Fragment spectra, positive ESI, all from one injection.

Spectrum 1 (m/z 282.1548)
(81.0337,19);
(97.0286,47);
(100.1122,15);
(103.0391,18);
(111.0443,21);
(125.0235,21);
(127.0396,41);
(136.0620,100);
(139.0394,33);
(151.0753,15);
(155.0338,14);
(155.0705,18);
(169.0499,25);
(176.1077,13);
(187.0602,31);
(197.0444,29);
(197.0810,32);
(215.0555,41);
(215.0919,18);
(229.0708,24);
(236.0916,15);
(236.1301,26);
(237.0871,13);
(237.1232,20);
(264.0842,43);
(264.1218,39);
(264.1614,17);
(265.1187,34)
Ion formula probably C11H24NO7+. This scan alone may not settle the call. tR 69 s.

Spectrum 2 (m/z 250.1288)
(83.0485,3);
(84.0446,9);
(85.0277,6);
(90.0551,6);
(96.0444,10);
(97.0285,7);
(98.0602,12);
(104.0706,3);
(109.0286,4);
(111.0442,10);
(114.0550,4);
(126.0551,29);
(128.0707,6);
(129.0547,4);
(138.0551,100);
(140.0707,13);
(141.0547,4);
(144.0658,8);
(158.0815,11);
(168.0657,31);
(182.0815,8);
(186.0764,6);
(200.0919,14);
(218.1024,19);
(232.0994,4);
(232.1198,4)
Tentatively COC1OC(CO)C(OC)C(O)C1NC(C)=O or a related isomer (C10H19NO6, [M+H]+). tR 57 s.

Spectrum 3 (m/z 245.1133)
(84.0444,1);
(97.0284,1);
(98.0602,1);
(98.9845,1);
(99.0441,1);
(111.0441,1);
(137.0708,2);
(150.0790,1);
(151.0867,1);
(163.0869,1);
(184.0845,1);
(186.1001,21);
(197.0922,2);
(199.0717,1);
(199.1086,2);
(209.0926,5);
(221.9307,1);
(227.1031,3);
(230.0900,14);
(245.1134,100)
[M+H]+ of C10H16N2O5, probably Palythine, COC1=C(NCC(=O)O)CC(O)(CO)CC1=N. tR 51 s.
Possible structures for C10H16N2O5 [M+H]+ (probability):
- Palythine, COC1=C(NCC(=O)O)CC(O)(CO)CC1=N, p=78%
- none of these, p=22%

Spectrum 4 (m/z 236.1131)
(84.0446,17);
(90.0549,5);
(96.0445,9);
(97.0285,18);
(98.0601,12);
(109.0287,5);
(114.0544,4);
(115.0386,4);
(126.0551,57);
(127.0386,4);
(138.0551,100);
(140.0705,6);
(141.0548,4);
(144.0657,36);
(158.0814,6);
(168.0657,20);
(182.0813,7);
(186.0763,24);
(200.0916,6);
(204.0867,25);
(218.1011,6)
Likely Methyl 2-acetamido-2-deoxy-glucopyranoside, COC1OC(CO)C(O)C(O)C1NC(C)=O or a close isomer (C9H17NO6, [M+H]+). tR 52 s.

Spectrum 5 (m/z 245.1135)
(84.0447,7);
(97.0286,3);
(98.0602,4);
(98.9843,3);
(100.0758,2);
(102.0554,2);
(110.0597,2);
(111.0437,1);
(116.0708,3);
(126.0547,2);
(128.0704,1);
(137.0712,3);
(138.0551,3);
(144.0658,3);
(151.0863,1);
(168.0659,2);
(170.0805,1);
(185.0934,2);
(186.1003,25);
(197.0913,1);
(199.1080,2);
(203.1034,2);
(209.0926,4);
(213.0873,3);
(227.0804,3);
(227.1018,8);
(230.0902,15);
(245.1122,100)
[M+H]+ of C10H16N2O5, probably Palythine, COC1=C(NCC(=O)O)CC(O)(CO)CC1=N. tR 45 s.
Possible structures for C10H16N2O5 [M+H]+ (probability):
- Palythine, COC1=C(NCC(=O)O)CC(O)(CO)CC1=N, p=72%
- none of these, p=28%

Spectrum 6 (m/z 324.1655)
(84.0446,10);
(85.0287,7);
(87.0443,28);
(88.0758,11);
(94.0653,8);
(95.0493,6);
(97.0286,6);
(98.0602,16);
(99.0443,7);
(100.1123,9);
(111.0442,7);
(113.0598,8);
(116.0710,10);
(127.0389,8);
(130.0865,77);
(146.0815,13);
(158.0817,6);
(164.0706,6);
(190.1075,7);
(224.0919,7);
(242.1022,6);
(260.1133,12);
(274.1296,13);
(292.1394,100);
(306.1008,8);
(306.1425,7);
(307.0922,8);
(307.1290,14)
Ion formula probably C13H26NO8+. tR 67 s.

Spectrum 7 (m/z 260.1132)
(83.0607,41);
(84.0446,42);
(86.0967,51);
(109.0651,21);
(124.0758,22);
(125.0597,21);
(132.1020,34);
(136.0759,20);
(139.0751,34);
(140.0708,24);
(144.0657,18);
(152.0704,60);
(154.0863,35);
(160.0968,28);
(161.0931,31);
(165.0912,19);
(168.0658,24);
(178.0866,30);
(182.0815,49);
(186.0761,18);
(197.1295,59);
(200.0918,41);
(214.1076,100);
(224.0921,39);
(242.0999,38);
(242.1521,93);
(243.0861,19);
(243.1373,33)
Likely formula C11H17NO6 ([M+H]+, ion C11H18NO6+). tR 77 s.

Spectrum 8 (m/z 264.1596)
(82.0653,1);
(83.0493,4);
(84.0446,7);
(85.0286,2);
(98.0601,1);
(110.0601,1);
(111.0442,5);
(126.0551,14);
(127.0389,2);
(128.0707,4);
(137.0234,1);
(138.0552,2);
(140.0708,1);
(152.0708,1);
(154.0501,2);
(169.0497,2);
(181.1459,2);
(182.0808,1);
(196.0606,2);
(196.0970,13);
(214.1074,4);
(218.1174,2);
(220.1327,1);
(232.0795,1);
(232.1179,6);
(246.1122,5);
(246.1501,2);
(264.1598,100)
Ion formula probably C15H22NO3+. tR 91 s.

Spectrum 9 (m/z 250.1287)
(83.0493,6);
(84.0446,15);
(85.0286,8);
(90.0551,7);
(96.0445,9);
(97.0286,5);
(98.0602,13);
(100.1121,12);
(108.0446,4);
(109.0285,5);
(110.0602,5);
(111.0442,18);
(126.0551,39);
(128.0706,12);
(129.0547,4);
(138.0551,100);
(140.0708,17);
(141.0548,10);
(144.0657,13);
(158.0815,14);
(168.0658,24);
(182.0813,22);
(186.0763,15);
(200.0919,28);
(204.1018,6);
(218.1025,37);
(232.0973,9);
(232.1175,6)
Tentatively COC1OC(CO)C(OC)C(O)C1NC(C)=O or a related isomer (C10H19NO6, [M+H]+). tR 64 s.

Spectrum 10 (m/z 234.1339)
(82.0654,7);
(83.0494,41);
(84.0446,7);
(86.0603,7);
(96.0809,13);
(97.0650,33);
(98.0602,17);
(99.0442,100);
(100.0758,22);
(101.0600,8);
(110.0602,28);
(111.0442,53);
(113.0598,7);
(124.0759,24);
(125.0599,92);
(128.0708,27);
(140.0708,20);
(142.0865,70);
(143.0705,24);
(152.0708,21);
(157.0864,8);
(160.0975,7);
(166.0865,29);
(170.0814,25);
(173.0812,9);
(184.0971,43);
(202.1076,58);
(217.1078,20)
Tentatively N-(4-hydroxy-2,5-dimethoxy-6-methyloxan-3-yl)acetamide, COC1OC(C)C(OC)C(O)C1NC(C)=O or a related isomer (C10H19NO5, [M+H]+). Likely class: Organooxygen compounds. tR 84 s.

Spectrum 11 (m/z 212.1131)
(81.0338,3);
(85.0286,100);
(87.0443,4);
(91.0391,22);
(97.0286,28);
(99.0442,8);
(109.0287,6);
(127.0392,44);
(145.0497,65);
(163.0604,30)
Tentatively Methyl beta-galactoside, COC1OC(CO)C(O)C(O)C1O or a related isomer (C7H14O6, [M+NH4]+). tR 48 s.
Possible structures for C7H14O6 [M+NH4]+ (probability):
- Methyl beta-galactoside, COC1OC(CO)C(O)C(O)C1O, p=51%
- 1-(5-hydroxy-4-methoxy-1,3-dioxan-2-yl)ethane-1,2-diol, COC1OC(C(O)CO)OCC1O, p=11%
- none of these, p=38%

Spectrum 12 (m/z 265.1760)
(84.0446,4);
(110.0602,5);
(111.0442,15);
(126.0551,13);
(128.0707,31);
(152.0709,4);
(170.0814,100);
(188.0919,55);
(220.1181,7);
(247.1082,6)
Likely formula C11H21NO5 ([M+NH4]+, ion C11H25N2O5+). tR 90 s.

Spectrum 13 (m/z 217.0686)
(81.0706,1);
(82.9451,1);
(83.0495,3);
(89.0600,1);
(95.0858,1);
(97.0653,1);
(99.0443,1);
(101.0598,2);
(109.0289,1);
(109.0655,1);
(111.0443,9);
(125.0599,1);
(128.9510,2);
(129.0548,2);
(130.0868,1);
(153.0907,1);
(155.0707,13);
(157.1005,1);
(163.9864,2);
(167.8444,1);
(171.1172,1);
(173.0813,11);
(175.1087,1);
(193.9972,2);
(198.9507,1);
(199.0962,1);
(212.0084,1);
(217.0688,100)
Likely formula C7H14O6 ([M+Na]+, ion C7H14NaO6+). tR 48 s.

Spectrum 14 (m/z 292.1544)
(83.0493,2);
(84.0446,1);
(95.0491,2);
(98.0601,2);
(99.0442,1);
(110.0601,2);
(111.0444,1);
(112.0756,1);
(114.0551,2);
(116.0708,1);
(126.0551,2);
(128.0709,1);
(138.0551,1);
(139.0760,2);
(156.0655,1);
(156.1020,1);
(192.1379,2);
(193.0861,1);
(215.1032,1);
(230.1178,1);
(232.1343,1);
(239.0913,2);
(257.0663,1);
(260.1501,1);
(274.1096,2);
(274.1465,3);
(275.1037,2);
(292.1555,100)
Likely formula C16H21NO4 ([M+H]+, ion C16H22NO4+). tR 81 s.

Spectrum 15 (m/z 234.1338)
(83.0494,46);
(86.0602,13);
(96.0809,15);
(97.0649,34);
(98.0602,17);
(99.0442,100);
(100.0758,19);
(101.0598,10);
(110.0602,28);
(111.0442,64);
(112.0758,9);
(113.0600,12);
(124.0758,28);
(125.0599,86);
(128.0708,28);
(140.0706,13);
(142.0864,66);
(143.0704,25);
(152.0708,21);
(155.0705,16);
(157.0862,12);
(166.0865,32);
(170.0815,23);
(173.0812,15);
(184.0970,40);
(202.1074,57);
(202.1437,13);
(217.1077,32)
Tentatively N-(4-hydroxy-2,5-dimethoxy-6-methyloxan-3-yl)acetamide, COC1OC(C)C(OC)C(O)C1NC(C)=O or a related isomer (C10H19NO5, [M+H]+). tR 76 s.

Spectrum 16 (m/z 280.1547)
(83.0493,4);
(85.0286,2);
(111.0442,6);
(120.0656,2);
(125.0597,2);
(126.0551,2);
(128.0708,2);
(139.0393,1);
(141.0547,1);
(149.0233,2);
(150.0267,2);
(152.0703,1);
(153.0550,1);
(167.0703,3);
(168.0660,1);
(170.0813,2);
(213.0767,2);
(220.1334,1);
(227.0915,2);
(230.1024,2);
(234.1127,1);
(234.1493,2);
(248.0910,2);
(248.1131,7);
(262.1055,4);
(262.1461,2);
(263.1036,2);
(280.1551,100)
Ion formula probably C15H22NO4+. tR 73 s.

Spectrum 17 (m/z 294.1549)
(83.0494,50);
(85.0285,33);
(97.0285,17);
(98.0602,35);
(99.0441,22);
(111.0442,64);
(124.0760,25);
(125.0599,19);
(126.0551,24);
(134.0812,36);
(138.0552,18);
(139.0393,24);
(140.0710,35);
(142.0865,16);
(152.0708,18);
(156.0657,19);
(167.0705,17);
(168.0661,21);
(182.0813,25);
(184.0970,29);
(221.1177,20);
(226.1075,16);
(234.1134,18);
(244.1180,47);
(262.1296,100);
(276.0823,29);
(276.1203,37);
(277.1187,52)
Likely formula C12H23NO7 ([M+H]+, ion C12H24NO7+). tR 87 s.

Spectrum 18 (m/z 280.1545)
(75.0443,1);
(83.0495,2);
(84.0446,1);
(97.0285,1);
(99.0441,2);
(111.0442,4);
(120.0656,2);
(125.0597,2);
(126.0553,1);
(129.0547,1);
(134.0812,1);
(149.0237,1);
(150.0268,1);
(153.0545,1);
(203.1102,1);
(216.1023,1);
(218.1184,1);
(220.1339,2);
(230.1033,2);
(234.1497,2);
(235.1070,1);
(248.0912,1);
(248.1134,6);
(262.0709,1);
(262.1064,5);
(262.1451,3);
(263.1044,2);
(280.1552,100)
Ion formula probably C15H22NO4+. tR 79 s.

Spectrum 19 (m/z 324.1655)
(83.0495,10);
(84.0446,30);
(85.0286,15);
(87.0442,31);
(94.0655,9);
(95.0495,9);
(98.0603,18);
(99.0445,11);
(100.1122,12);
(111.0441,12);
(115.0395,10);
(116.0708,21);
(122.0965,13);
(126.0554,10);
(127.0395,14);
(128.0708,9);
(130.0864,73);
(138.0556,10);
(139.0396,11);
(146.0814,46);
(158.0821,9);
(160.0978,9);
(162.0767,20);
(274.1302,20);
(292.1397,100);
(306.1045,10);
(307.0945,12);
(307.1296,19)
Ion formula probably C13H26NO8+. tR 61 s.

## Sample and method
Source given for the study: Ocean Environmental Samples
Instrument: Q Exactive
Method: Q Exactive
Setting: ocean, CCE P2107 cruise
Study: 220420 CCEP2107JA EnvMetabOrbi
Repository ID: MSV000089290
